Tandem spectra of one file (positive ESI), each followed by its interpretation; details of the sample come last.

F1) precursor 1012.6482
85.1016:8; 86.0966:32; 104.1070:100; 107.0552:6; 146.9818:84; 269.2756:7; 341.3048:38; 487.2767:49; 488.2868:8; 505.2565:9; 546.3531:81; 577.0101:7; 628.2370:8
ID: Small ions: 104.1070 C5H14NO+, 86.0966 C5H12N+, 85.1016 C6H13+. Possible markers: 104.1070 (choline), 86.0966 (leucine or isoleucine immonium). tR 6.8 min.

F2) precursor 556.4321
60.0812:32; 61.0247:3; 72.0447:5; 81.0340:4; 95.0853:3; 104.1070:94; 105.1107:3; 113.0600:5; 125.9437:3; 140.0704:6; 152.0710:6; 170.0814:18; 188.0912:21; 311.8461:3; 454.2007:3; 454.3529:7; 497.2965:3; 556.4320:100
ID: Small ions: 170.0814 C8H12NO3+, 152.0710 C8H10NO2+, 140.0704 C7H10NO2+, 113.0600 C6H9O2+, 104.1070 C5H14NO+, 72.0447 C3H6NO+, 60.0812 C3H10N+. Possible markers: 104.1070 (choline). Formula candidates: C30H58N3O6+ (79% of fragment height). tR 6.8 min.

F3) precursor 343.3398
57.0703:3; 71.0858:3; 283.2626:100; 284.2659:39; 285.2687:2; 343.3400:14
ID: Ion formula probably C21H44NO2+. The selected precursor is its M+1 isotope peak. Confidence 0.73. tR 7.0 min.
